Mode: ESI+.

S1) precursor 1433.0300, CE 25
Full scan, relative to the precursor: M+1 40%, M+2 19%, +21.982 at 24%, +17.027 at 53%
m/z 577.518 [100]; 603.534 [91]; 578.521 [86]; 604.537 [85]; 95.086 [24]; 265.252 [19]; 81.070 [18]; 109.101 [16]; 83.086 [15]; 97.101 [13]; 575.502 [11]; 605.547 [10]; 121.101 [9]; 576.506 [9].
Ion formula C79H149O17P2+; adduct and structure open. What was isolated is the M+1 isotope of that ion. It comes off at 17.0 min.

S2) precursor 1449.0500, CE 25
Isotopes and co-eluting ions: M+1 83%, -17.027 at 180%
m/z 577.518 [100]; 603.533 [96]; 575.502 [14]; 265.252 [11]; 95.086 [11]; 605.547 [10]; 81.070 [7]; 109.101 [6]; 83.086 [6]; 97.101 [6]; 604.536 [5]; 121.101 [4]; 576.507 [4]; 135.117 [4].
Fragment formulas: 265.252 C18H33O+, 95.086 C7H11+. Ion formula C79H152NO17P2+; adduct and structure open. Some main peaks are unassigned, so the spectrum may be mixed. It comes off at 17.0 min.

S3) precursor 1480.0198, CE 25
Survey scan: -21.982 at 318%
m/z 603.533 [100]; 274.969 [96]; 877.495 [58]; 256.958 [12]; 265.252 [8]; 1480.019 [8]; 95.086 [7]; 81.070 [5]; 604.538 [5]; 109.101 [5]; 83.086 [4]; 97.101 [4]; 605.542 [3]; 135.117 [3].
Fragments: 274.969 C3H10NaO9P2+, 265.252 C18H33O+, 256.958 C3H8NaO8P2+, 95.086 C7H11+. Tentative composition C81H150NaO17P2+. Some main peaks are unassigned, so the spectrum may be mixed. It comes off at 17.0 min.

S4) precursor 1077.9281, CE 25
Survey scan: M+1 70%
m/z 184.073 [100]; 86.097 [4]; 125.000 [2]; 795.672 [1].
Fragments: 184.073 C5H15NO4P+, 86.097 C5H12N+. Tentative composition C65H126N2O7P+. It comes off at 17.0 min.

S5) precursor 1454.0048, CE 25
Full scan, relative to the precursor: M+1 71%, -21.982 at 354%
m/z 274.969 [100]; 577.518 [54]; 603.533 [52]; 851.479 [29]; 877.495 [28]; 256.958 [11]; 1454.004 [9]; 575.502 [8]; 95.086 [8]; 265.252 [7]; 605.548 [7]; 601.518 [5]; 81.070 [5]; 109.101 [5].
Ion formula C79H148NaO17P2+; adduct and structure open. This ion alone may not settle the call. Some main peaks are unassigned, so the spectrum may be mixed. It comes off at 17.0 min.

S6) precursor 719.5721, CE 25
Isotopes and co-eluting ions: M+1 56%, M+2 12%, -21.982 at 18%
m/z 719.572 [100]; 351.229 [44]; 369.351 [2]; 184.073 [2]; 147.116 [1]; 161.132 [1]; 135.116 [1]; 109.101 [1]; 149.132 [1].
Main product ions: 369.351 C27H45+, 351.229 C22H32NaO2+. Likely the lipid CE 22:6 (C49H76O2, [M+Na]+). It comes off at 17.0 min.

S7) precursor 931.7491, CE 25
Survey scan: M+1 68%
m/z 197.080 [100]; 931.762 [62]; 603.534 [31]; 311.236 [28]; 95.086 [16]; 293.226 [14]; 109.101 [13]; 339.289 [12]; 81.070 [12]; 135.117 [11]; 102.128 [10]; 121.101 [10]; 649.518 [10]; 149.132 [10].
By mass alone: 149.132 C11H17+, 135.117 C10H15+, 121.101 C9H13+, 109.101 C8H13+, 102.128 C6H16N+, 95.086 C7H11+, 81.070 C6H9+. Formula: undetermined. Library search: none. It comes off at 17.0 min.

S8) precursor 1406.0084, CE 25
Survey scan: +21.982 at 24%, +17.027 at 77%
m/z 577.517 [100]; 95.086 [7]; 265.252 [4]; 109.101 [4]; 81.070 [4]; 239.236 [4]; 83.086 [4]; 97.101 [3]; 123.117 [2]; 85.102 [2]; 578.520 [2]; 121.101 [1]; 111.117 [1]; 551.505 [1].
Main product ions: 265.252 C18H33O+, 109.101 C8H13+, 95.086 C7H11+. Ion formula C77H147O17P2+; adduct and structure open. Some main peaks are unassigned, so the spectrum may be mixed. It comes off at 17.0 min.

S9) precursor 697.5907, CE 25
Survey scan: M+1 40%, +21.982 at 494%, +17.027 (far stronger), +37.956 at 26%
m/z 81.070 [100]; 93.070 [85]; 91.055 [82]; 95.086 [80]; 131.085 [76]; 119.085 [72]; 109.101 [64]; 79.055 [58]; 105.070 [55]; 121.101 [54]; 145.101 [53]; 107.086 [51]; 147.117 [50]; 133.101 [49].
Tentative composition C49H77O2+. This ion alone may not settle the call. It comes off at 17.0 min.

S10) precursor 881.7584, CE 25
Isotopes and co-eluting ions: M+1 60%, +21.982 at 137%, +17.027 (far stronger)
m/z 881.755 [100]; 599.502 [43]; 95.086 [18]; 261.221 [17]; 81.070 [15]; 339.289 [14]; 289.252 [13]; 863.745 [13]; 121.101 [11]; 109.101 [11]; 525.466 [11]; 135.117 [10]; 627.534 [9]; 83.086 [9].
C57H101O6+; most likely C57H100O6 as [M+H]+. No structure assigned. Class: Glycerolipids. This scan alone may not settle the call. It comes off at 17.1 min.

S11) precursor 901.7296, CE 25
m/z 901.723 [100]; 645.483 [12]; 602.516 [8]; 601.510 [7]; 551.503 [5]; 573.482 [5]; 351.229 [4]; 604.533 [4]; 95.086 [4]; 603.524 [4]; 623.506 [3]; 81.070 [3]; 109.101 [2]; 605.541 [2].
By mass alone: 109.101 C8H13+, 95.086 C7H11+, 81.070 C6H9+. Formula: undetermined. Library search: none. The spectrum may be mixed. It comes off at 17.1 min.

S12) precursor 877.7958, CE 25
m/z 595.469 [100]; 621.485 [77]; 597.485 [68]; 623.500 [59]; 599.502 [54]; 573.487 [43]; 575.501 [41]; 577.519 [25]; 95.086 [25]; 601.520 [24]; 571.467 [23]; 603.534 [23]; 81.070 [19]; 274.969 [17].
By mass alone: 95.086 C7H11+, 81.070 C6H9+. Formula: undetermined. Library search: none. The spectrum may be mixed. It comes off at 17.1 min.

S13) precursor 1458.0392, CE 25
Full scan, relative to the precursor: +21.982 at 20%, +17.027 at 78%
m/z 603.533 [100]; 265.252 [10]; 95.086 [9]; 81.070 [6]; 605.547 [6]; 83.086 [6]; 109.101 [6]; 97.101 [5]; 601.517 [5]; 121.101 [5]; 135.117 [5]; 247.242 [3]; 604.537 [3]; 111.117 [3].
Assigned ions: 265.252 C18H33O+, 95.086 C7H11+, 81.070 C6H9+. Ion formula C81H151O17P2+; adduct and structure open. Some main peaks are unassigned, so the spectrum may be mixed. It comes off at 17.1 min.

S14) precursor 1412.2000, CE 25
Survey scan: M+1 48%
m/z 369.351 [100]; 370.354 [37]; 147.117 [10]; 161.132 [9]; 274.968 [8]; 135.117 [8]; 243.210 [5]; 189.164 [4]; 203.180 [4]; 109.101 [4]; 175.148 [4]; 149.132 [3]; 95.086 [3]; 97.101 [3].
By mass alone: 161.132 C12H17+, 147.117 C11H15+, 135.117 C10H15+. Formula: undetermined. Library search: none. It comes off at 17.1 min.

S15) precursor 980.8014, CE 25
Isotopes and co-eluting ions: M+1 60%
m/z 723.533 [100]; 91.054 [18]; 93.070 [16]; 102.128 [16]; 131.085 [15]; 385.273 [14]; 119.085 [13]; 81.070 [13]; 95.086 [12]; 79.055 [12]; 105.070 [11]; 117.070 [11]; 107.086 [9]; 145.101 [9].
Tentative composition C65H106NO5+. This ion alone may not settle the call. It comes off at 17.1 min.

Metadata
Organism: Homo sapiens
MS platform: ABI Sciex 6600 TripleTOF
Study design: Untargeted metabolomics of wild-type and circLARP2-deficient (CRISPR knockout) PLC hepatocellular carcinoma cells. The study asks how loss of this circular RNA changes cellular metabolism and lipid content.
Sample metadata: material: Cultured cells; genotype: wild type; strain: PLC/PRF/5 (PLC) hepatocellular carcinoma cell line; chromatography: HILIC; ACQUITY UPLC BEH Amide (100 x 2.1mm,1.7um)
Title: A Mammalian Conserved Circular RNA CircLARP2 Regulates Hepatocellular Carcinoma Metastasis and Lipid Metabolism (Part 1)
